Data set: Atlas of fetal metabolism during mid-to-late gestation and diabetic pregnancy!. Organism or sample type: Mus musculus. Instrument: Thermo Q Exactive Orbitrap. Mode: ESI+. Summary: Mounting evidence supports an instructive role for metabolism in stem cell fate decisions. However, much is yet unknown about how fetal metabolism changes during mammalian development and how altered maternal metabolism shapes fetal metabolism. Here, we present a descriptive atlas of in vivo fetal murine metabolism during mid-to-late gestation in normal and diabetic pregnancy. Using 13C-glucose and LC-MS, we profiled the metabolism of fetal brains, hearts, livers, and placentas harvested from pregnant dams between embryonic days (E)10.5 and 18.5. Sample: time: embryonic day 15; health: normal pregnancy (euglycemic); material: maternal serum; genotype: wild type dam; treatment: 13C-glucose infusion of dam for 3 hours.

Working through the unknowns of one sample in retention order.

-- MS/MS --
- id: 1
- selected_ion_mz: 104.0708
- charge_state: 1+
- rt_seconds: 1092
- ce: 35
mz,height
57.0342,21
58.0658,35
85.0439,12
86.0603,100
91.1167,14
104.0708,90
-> Tentatively 3-aminoisobutanoic acid, CC(CN)C(=O)O (C4H9NO2, [M+H]+). (p = 0.62).
Structure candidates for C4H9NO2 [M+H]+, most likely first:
  3-aminoisobutanoic acid, CC(CN)C(=O)O 0.62
  none of these 0.38
Peak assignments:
  57.0342 C3H5O+ (CH5NO lost)
  58.0658 C3H8N+ (CH2O2 lost)
  86.0603 C4H8NO+ (H2O lost)
  104.0708 C4H10NO2+ (precursor)

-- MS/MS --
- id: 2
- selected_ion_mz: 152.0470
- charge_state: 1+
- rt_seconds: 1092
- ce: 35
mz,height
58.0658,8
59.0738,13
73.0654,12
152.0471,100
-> Ion formula probably C6H11KNO+. Another ion of the same compound would help confirm this. (p = 0.88).
Peak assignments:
  58.0658 C3H8N+ (C3H3KO lost)
  73.0654 C4H9O+ (C2H2KN lost)
  152.0471 C6H11KNO+ (precursor)

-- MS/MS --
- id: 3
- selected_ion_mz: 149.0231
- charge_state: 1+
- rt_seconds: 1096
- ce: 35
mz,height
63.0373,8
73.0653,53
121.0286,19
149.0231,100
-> Composition C8H5O3+; not identified further. This scan alone may not settle the call.

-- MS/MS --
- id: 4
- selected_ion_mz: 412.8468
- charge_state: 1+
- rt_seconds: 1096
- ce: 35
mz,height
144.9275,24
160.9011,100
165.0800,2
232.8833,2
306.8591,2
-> Likely inorganic or metal-containing ion. (p = 0.80)

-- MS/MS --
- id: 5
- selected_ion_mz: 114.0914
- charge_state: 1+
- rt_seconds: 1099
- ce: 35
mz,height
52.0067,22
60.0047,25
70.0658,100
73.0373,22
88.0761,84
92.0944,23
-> Likely formula C6H11NO ([M+H]+, ion C6H12NO+). (p = 0.70).
Structure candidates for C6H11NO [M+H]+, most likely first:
  2,4,5-trimethyl-2,5-dihydro-1,3-oxazole, CC1=NC(C)OC1C 0.15
  none of these 0.85
Peak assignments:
  70.0658 C4H8N+ (C2H4O lost)
  88.0761 C4H10NO+ (C2H2 lost)

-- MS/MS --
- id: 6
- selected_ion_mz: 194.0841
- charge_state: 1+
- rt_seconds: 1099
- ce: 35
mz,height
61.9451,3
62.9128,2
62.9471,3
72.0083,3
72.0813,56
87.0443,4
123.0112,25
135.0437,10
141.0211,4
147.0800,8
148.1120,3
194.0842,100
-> Ion formula probably C7H16NO3S+. (p = 0.77).
Peak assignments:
  72.0083 C2H2NO2+
  72.0813 C4H10N+
  87.0443 C4H7O2+
  123.0112 C3H7O3S+ (C4H9N lost)
  194.0842 C7H16NO3S+ (precursor)

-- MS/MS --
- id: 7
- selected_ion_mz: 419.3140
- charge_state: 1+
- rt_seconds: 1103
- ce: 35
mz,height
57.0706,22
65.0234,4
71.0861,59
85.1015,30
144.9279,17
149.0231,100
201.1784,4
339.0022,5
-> Likely formula C26H42O4 ([M+H]+, ion C26H43O4+). Likely class: Benzene and substituted derivatives. (p = 0.97).
Structure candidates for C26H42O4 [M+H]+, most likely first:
  Diisononyl phthalate, CC(C)CCCCCCOC(=O)c1ccccc1C(=O)OCCCCCCC(C)C 0.30
  Bis(3,5,5-trimethylhexyl) phthalate, CC(CCOC(=O)c1ccccc1C(=O)OCCC(C)CC(C)(C)C)CC(C)(C)C 0.05
  bis(2,4-dimethylheptyl) benzene-1,2-dicarboxylate, CCCC(C)CC(C)COC(=O)c1ccccc1C(=O)OCC(C)CC(C)CCC 0.03
  none of these 0.62
Peak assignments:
  57.0706 C4H9+
  65.0234 CH5O3+
  71.0861 C5H11+
  85.1015 C6H13+
  149.0231 C8H5O3+

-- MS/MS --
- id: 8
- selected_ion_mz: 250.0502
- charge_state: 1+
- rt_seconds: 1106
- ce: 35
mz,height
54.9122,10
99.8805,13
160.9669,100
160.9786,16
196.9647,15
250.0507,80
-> Likely inorganic or metal-containing ion. (p = 0.65)

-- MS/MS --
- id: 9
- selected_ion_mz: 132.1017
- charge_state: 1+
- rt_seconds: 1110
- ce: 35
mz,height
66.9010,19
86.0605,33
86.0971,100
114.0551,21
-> Likely formula C6H13NO2 ([M+H]+, ion C6H14NO2+). (p = 0.88).
Structure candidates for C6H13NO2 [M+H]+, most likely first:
  Isoleucine, CCC(C)C(N)C(=O)O 0.12
  Leucine, CC(C)CC(N)C(=O)O 0.04
  none of these 0.84
Peak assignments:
  86.0605 C4H8NO+ (C2H6O lost)
  86.0971 C5H12N+ (CH2O2 lost)

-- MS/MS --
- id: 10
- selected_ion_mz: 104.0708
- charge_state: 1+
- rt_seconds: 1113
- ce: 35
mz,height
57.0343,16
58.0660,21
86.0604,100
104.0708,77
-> Tentatively 3-aminoisobutanoic acid, CC(CN)C(=O)O (C4H9NO2, [M+H]+). (p = 0.62).
Structure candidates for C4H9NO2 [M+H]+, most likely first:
  3-aminoisobutanoic acid, CC(CN)C(=O)O 0.62
  none of these 0.38
Peak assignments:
  57.0343 C3H5O+ (CH5NO lost)
  58.0660 C3H8N+ (CH2O2 lost)
  86.0604 C4H8NO+ (H2O lost)
  104.0708 C4H10NO2+ (precursor)

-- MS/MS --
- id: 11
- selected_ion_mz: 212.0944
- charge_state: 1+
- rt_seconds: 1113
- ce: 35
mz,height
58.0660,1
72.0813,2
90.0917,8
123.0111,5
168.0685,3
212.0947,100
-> Composition C7H18NO4S+; not identified further. (p = 1.00).
Structure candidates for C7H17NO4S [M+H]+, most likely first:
  C[N+](C)(CCO)CCCS(=O)(=O)[O-] 0.30
  none of these 0.70
Peak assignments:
  58.0660 C3H8N+
  72.0813 C4H10N+
  90.0917 C4H12NO+
  123.0111 C3H7O3S+ (C4H11NO lost)
  168.0685 C5H14NO3S+ (C2H4O lost)
  212.0947 C7H18NO4S+ (precursor)

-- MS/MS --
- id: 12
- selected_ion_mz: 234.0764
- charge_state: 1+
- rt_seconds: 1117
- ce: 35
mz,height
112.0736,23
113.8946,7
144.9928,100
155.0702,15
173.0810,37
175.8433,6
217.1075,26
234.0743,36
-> Tentatively C[N+](C)(CCO)CCCS(=O)(=O)[O-] (C7H17NO4S, [M+Na]+). (p = 0.59).
Structure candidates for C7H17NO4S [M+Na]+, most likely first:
  C[N+](C)(CCO)CCCS(=O)(=O)[O-] 0.59
  none of these 0.41
Peak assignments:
  112.0736 C4H11NNaO+
  144.9928 C3H6NaO3S+ (C4H11NO lost)
  234.0743 C7H17NNaO4S+ (precursor)

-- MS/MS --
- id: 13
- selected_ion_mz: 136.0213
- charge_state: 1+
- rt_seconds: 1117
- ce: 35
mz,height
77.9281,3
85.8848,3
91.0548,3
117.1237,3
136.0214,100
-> Ion formula probably C7H6NS+.

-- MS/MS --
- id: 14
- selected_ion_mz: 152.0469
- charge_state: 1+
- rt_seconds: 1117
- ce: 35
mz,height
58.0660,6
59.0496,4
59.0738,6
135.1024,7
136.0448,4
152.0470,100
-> Composition C6H11KNO+; not identified further. Another ion of the same compound would help confirm this. (p = 0.91).
Peak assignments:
  58.0660 C3H8N+ (C3H3KO lost)
  59.0496 C3H7O+ (C3H4KN lost)
  152.0470 C6H11KNO+ (precursor)

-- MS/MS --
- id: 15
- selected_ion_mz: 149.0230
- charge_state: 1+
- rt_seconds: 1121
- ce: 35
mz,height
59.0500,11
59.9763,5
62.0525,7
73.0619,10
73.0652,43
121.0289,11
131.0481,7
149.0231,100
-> Composition C8H5O3+; not identified further. This scan alone may not settle the call. The spectrum may be mixed.

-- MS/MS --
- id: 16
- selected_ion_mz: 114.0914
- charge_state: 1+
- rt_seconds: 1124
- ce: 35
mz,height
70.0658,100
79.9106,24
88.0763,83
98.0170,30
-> Likely formula C6H11NO ([M+H]+, ion C6H12NO+). (p = 0.72).
Structure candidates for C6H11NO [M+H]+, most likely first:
  2,4,5-trimethyl-2,5-dihydro-1,3-oxazole, CC1=NC(C)OC1C 0.23
  none of these 0.77
Peak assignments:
  70.0658 C4H8N+ (C2H4O lost)
  88.0763 C4H10NO+ (C2H2 lost)

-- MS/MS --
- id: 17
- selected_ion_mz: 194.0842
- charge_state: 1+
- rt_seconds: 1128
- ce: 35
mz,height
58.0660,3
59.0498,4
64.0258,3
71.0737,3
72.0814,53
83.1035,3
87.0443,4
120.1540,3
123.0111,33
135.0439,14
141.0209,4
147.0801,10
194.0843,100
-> Ion formula probably C7H16NO3S+. (p = 0.77).
Peak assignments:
  58.0660 C3H8N+
  59.0498 C3H7O+
  72.0814 C4H10N+
  87.0443 C4H7O2+
  123.0111 C3H7O3S+ (C4H9N lost)
  194.0843 C7H16NO3S+ (precursor)

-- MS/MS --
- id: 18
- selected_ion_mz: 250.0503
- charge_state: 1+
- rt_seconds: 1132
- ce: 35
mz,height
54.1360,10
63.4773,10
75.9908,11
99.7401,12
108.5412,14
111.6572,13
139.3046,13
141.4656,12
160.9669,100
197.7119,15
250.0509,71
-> Composition C7H17KNO4S+; not identified further. Another ion of the same compound would help confirm this. (p = 0.96).
Peak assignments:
  160.9669 C3H6KO3S+ (C4H11NO lost)
  250.0509 C7H17KNO4S+ (precursor)

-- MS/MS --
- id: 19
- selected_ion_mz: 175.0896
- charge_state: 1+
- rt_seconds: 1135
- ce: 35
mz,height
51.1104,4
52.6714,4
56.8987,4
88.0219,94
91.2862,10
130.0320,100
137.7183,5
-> Tentatively N,N-dimethylmorpholine-4-carbothioamide, CN(C)C(=S)N1CCOCC1 (C7H14N2OS, [M+H]+). This scan alone may not settle the call. (p = 0.55).
Structure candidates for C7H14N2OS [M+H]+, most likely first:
  N,N-dimethylmorpholine-4-carbothioamide, CN(C)C(=S)N1CCOCC1 0.55
  none of these 0.45
Peak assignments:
  88.0219 C3H6NS+ (C4H9NO lost)
  130.0320 C5H8NOS+ (C2H7N lost)

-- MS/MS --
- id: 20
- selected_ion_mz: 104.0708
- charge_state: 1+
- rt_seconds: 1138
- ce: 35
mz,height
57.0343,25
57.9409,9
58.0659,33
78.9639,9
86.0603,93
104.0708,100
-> Tentatively 3-aminoisobutanoic acid, CC(CN)C(=O)O (C4H9NO2, [M+H]+). (p = 0.62).
Structure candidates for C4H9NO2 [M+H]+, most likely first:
  3-aminoisobutanoic acid, CC(CN)C(=O)O 0.62
  none of these 0.38
Peak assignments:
  57.0343 C3H5O+ (CH5NO lost)
  58.0659 C3H8N+ (CH2O2 lost)
  86.0603 C4H8NO+ (H2O lost)
  104.0708 C4H10NO2+ (precursor)

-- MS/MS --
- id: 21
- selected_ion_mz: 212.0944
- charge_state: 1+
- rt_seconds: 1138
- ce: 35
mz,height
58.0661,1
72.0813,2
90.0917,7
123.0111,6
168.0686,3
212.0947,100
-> Composition C7H18NO4S+; not identified further. Likely class: Organic sulfonic acids and derivatives. (p = 1.00).
Structure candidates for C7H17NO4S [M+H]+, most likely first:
  C[N+](C)(CCO)CCCS(=O)(=O)[O-] 0.30
  none of these 0.70
Peak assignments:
  58.0661 C3H8N+
  72.0813 C4H10N+
  90.0917 C4H12NO+
  123.0111 C3H7O3S+ (C4H11NO lost)
  168.0686 C5H14NO3S+ (C2H4O lost)
  212.0947 C7H18NO4S+ (precursor)

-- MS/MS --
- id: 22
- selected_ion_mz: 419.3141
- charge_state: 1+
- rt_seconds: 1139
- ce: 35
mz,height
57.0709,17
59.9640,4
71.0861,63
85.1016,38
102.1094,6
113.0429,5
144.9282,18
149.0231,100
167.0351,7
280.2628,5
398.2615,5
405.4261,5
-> Likely formula C26H42O4 ([M+H]+, ion C26H43O4+). (p = 0.96).
Structure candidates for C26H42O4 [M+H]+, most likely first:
  Diisononyl phthalate, CC(C)CCCCCCOC(=O)c1ccccc1C(=O)OCCCCCCC(C)C 0.30
  Bis(3,5,5-trimethylhexyl) phthalate, CC(CCOC(=O)c1ccccc1C(=O)OCCC(C)CC(C)(C)C)CC(C)(C)C 0.05
  bis(2,4-dimethylheptyl) benzene-1,2-dicarboxylate, CCCC(C)CC(C)COC(=O)c1ccccc1C(=O)OCC(C)CC(C)CCC 0.03
  none of these 0.62
Peak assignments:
  57.0709 C4H9+
  71.0861 C5H11+
  85.1016 C6H13+
  149.0231 C8H5O3+

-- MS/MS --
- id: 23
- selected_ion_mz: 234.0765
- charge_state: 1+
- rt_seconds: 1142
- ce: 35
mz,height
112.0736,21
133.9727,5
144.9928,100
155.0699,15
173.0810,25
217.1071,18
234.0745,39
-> Tentatively C[N+](C)(CCO)CCCS(=O)(=O)[O-] (C7H17NO4S, [M+Na]+). (p = 0.59).
Structure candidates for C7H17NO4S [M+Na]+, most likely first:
  C[N+](C)(CCO)CCCS(=O)(=O)[O-] 0.59
  none of these 0.41
Peak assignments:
  112.0736 C4H11NNaO+
  144.9928 C3H6NaO3S+ (C4H11NO lost)
  234.0745 C7H17NNaO4S+ (precursor)

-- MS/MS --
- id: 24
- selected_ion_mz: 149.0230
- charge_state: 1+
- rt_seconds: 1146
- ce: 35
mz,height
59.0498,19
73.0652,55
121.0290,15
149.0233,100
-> Ion formula probably C8H5O3+.

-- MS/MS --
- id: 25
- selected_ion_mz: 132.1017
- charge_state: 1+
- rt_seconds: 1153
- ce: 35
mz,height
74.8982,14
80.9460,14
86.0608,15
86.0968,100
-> Likely formula C6H13NO2 ([M+H]+, ion C6H14NO2+). (p = 0.85).
Structure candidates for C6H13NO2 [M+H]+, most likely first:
  Leucine, CC(C)CC(N)C(=O)O 0.26
  Isoleucine, CCC(C)C(N)C(=O)O 0.04
  none of these 0.70
Peak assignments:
  86.0608 C4H8NO+ (C2H6O lost)
  86.0968 C5H12N+ (CH2O2 lost)

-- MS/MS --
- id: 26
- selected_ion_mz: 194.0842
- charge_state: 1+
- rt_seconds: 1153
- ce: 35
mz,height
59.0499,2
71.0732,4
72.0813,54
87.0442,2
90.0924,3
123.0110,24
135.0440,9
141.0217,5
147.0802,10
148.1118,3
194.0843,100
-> Ion formula probably C7H16NO3S+. (p = 0.77).
Peak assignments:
  59.0499 C3H7O+
  72.0813 C4H10N+
  87.0442 C4H7O2+
  90.0924 C4H12NO+
  123.0110 C3H7O3S+ (C4H9N lost)
  194.0843 C7H16NO3S+ (precursor)

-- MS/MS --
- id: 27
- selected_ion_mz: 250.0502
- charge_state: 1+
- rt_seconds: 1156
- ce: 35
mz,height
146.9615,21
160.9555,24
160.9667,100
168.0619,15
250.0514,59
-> Likely inorganic or metal-containing ion. (p = 0.65)

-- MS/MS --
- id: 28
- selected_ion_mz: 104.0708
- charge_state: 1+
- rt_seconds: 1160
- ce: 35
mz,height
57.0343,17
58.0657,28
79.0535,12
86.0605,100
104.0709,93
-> Tentatively 3-aminoisobutanoic acid, CC(CN)C(=O)O (C4H9NO2, [M+H]+). (p = 0.62).
Structure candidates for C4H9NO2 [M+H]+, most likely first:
  3-aminoisobutanoic acid, CC(CN)C(=O)O 0.62
  none of these 0.38
Peak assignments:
  57.0343 C3H5O+ (CH5NO lost)
  58.0657 C3H8N+ (CH2O2 lost)
  86.0605 C4H8NO+ (H2O lost)
  104.0709 C4H10NO2+ (precursor)

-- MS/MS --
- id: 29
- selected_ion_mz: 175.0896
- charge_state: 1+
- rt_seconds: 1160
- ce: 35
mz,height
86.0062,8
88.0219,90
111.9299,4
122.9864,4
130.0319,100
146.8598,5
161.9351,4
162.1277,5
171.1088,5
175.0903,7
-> Tentatively N,N-dimethylmorpholine-4-carbothioamide, CN(C)C(=S)N1CCOCC1 (C7H14N2OS, [M+H]+). (p = 0.58).
Structure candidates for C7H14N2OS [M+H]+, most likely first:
  N,N-dimethylmorpholine-4-carbothioamide, CN(C)C(=S)N1CCOCC1 0.58
  none of these 0.42
Peak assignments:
  86.0062 C3H4NS+ (C4H11NO lost)
  88.0219 C3H6NS+ (C4H9NO lost)
  130.0319 C5H8NOS+ (C2H7N lost)
  175.0903 C7H15N2OS+ (precursor)
